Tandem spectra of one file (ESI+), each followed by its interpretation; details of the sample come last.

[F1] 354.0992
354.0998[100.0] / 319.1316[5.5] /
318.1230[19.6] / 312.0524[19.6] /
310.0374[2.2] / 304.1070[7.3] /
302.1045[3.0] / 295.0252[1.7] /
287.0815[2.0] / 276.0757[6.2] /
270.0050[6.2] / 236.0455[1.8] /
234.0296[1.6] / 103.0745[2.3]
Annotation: Ion C18H22Cl2NO2+, likely [M+H]+ of C18H21Cl2NO2; structure open. Estimated probability 0.79. Retention 4.8 min.
Peaks:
- 103.0745 = C5H11O2+
- 234.0296 = C12H9ClNO2+
- 236.0455 = C12H11ClNO2+
- 270.0050 = C12H10Cl2NO2+ (C6H12 lost)
- 276.0757 = C15H15ClNO2+ (C3H7Cl lost)
- 287.0815 = C14H19Cl2NO+•
- 295.0252 = C15H13Cl2O2+ (C3H9N lost)
- 304.1070 = C17H19ClNO2+ (CH3Cl lost)
- 310.0374 = C15H14Cl2NO2+ (C3H8 lost)
- 312.0524 = C15H16Cl2NO2+ (C3H6 lost)
- 318.1230 = C18H21ClNO2+ (HCl lost)
- 319.1316 = C18H22ClNO2+•
- 354.0998 = precursor

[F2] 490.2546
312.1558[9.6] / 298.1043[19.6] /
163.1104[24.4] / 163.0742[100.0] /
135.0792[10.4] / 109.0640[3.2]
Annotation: Formula candidates: C30H36NO5+, score 0.86. If C30H36NO5+: peaks explained: 312.1558 C19H22NO3+, 298.1043 C17H16NO4+, 163.1104 C11H15O+, 163.0742 C10H11O2+, 135.0792 C9H11O+. Retention 5.0 min.

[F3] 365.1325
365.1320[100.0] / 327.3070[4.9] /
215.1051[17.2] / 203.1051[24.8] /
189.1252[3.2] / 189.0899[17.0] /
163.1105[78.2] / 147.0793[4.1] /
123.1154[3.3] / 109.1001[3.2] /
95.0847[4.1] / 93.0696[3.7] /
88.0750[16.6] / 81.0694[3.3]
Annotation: Tentative composition C20H22NaO5+. A better scan would help confirm this. Estimated probability 0.71. Retention 5.2 min.
Peaks:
- 81.0694 = C6H9+
- 93.0696 = C7H9+
- 95.0847 = C7H11+
- 109.1001 = C8H13+
- 123.1154 = C9H15+
- 147.0793 = C10H11O+
- 163.1105 = C11H15O+
- 189.0899 = C12H13O2+
- 189.1252 = C13H17O+
- 203.1051 = C13H15O2+
- 215.1051 = C14H15O2+
- 365.1320 = precursor

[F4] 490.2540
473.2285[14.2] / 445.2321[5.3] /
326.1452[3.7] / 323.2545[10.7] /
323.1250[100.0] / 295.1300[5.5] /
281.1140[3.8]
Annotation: Tentative composition C30H36NO5+. Estimated probability 0.68. Retention 5.6 min.
Peaks:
- 295.1300 = C19H19O3+
- 323.1250 = C20H19O4+
- 445.2321 = C29H33O4+ (CH3NO lost)
- 473.2285 = C30H33O5+ (NH3 lost)

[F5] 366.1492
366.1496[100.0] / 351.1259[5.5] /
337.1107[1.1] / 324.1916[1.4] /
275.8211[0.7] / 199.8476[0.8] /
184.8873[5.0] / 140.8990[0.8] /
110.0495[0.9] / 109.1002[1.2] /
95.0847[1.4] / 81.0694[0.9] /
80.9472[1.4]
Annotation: By mass alone: 109.1002 C8H13+, 95.0847 C7H11+, 81.0694 C6H9+. Retention 6.8 min.

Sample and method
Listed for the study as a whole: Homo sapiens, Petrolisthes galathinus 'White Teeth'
MS platform: Q Exactive
Extract: methanol-water (1:1)
Method: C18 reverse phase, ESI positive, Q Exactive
Dataset: phase2 1000 teeth
Accession: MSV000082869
